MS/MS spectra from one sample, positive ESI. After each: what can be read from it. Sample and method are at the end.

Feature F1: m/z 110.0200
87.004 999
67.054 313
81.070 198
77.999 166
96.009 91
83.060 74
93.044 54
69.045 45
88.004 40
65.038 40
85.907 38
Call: Likely magnesium adduct ion: MgC2H4N3O+. This scan alone may not settle the call. It comes off at 3.3 min.

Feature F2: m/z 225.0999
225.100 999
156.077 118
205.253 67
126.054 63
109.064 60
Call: Best ion formula, uncertain: C12H14N2NaO+. Another ion of the same compound would help confirm this. It comes off at 3.3 min.

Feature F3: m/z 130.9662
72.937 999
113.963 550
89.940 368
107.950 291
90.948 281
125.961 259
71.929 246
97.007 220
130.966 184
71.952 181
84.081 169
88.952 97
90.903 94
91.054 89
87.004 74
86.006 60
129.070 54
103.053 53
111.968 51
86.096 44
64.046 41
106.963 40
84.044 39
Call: Reads as inorganic or metal-containing ion. It comes off at 3.2 min.

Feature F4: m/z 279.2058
279.206 999 C16H27N2O2+ (precursor)
101.060 436 C5H9O2+
179.155 307 C11H19N2+
55.055 86 C4H7+
123.092 83 C7H11N2+
80.948 82
159.083 54
164.928 52
83.049 47 C5H7O+
55.042 39
Call: Best ion formula, uncertain: C16H27N2O2+. It comes off at 3.3 min.

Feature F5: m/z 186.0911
186.091 999 C12H12NO+ (precursor)
144.081 193 C10H10N+
84.960 118
168.080 108 C12H10N+
88.022 29
90.940 24
Call: Ion C12H12NO+, likely [M+H]+ of C12H11NO; structure open. It comes off at 3.3 min.
Structure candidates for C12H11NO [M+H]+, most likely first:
N-acetyl-2-naphthylamine, CC(=O)Nc1ccc2ccccc2c1 6%
N-naphthalen-1-ylacetamide, CC(=O)Nc1cccc2ccccc12 5%
none of these 89%

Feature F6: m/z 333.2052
333.205 999 C20H29O4+ (precursor)
193.122 833 C12H17O2+
147.117 245 C11H15+
315.196 111 C20H27O3+
269.191 69 C19H25O+
140.056 54
Call: [M+H]+ of C20H28O4; a weak lead is Marrubiin, CC1CC2OC(=O)C3(C)CCCC(C)(C23)C1(O)CCc1ccoc1 or something close to it. It comes off at 3.2 min.
Structure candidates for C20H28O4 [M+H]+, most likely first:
Marrubiin, CC1CC2OC(=O)C3(C)CCCC(C)(C23)C1(O)CCc1ccoc1 49%
CC1CCC2C3(C)CCCC2(OC3=O)C1(C)CCC1=CC(=O)OC1 23%
CC(=CC1CC(C)=CC(=O)O1)CCCC(C)C1=CC(=O)C(C)(C)O1 4%
none of these 24%

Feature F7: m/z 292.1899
292.190 999 C17H26NO3+ (precursor)
230.153 118 C15H20NO+
168.101 39 C9H14NO2+
180.900 27
188.066 26
77.073 20
63.883 20
Call: Ion C17H26NO3+, likely [M+H]+ of C17H25NO3; structure open. It comes off at 3.2 min.

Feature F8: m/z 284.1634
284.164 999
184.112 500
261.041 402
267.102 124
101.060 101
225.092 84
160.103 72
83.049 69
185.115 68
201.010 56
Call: Best ion formula, uncertain: C18H22NO2+. It comes off at 3.2 min.

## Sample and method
Species: Rattus
Acquired on: Q Exactive
Preparation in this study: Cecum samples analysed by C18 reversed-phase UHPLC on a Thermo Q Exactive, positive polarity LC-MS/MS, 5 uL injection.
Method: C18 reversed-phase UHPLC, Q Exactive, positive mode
Material: cecum
Project: SEED - Rat Cecum
Repository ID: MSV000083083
